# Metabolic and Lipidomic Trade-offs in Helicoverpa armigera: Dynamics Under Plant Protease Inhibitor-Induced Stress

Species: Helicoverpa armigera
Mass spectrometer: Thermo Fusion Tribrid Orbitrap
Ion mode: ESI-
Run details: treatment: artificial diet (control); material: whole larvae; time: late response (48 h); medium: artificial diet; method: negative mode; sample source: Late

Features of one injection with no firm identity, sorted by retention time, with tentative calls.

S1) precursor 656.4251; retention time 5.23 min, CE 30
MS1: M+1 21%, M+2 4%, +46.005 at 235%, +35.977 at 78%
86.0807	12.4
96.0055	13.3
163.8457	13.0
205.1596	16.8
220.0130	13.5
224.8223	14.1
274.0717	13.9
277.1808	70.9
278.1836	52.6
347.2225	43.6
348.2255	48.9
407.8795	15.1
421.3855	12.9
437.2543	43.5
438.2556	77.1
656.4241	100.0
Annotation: Ion formula C39H59O8-; adduct and structure open. What was isolated is the M+1 isotope of that ion.

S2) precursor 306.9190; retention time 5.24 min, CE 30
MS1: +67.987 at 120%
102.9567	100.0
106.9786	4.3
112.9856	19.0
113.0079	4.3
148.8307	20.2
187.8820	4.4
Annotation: Reads as inorganic or metal-containing ion.

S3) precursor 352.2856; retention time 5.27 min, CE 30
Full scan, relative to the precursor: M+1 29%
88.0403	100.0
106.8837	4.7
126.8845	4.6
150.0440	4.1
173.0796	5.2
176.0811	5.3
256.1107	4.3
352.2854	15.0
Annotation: Tentatively the lipid FA 18:1 amide of sarcosine (C21H39NO3, [M-H]-).
Fragment ions: 352.2854 precursor | 88.0403 C3H6NO2-

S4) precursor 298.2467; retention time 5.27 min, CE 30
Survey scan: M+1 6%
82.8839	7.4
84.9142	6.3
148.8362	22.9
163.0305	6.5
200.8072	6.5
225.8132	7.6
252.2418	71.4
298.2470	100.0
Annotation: Ion formula C18H33O3-; adduct and structure open. What was isolated is the M+1 isotope of that ion.

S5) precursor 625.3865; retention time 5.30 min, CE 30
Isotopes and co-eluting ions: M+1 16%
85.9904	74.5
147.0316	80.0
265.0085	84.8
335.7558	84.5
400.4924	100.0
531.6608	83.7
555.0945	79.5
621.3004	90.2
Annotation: Ion formula probably C34H55O10-. What was isolated is the M+2 isotope of that ion.

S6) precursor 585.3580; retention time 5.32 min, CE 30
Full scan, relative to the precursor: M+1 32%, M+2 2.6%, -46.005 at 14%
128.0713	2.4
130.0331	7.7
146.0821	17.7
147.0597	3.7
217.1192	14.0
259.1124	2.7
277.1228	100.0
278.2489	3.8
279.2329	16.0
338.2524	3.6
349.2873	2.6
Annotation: Ion formula probably C30H53N2O7S-.
Fragment ions: 279.2329 C18H31O2- | 217.1192 C9H17N2O4- | 146.0821 C6H12NO3- | 130.0331 C5H8NOS-

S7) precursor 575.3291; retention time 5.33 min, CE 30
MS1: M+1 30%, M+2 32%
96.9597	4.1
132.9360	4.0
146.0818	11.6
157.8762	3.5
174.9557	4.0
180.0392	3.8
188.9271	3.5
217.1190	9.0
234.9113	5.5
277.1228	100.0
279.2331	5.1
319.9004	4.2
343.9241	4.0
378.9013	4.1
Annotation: Ion C29H52ClN2O5S-, likely [M+Cl]- of C29H52N2O5S; structure open.
Fragment ions: 279.2331 C18H31O2- | 217.1190 C9H17N2O4- | 174.9557 C4ClN2O4- | 146.0818 C6H12NO3- | 96.9597 HO4S-
Possible structures for C29H52N2O5S [M+Cl]- (probability): CCCCCC=CCC=CCCCCCCCC(=O)SCCNC(=O)CCNC(=O)C(O)C(C)(C)CO (in silico) (0.22) | none of these (0.78)

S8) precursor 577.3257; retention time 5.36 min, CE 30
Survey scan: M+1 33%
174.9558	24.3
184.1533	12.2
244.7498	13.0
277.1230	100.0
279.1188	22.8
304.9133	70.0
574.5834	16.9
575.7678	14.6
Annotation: Ion formula probably C29H52ClN2O5S-. What was isolated is the M+2 isotope of that ion.

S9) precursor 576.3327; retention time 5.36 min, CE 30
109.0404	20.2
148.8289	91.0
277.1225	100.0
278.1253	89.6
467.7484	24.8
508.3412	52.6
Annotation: Ion formula probably C29H52ClN2O5S-. What was isolated is the M+1 isotope of that ion.

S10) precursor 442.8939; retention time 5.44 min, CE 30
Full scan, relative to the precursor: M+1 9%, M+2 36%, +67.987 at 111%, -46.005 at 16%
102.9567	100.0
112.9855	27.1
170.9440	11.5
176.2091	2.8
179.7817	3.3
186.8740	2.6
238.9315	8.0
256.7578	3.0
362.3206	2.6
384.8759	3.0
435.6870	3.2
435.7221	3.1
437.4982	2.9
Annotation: Reads as inorganic or metal-containing ion.

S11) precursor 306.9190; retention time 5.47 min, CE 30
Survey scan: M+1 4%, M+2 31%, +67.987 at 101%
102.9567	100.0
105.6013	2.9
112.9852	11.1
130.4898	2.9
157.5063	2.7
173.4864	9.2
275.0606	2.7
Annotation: Likely salt cluster ion: C4H4O8ClNa4-. A better scan would help confirm this.

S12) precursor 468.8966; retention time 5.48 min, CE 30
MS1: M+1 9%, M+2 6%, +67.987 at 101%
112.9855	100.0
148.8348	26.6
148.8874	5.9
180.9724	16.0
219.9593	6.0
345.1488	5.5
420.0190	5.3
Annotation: Reads as inorganic or metal-containing ion.

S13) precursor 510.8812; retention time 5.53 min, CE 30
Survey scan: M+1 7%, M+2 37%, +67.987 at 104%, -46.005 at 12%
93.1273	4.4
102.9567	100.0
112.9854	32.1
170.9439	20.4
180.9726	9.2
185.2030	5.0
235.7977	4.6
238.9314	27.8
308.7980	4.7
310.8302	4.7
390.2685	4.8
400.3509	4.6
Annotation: Reads as inorganic or metal-containing ion.

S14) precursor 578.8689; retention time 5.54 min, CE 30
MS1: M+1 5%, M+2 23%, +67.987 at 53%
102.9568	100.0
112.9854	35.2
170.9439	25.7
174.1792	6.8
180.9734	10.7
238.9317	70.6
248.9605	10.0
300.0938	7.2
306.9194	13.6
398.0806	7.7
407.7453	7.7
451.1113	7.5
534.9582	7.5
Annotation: Reads as inorganic or metal-containing ion.

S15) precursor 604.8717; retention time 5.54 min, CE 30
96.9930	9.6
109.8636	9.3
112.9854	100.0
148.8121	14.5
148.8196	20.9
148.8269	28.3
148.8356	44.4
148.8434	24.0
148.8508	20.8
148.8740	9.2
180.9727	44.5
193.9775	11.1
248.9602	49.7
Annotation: Reads as inorganic or metal-containing ion. The spectrum may be mixed.

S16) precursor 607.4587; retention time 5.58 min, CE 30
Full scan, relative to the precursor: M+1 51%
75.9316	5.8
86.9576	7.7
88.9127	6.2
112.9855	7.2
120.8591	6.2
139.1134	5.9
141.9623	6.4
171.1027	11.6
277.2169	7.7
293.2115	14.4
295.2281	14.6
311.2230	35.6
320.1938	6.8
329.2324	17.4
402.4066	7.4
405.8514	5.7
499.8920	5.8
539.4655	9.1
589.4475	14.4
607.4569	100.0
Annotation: Ion formula probably C36H63O7-.
Fragment ions: 607.4569 precursor | 589.4475 C36H61O6- (H2O lost) | 329.2324 C18H33O5- | 311.2230 C18H31O4- | 295.2281 C18H31O3- | 293.2115 C18H29O3- | 277.2169 C18H29O2- | 171.1027 C9H15O3- | 139.1134 C9H15O-
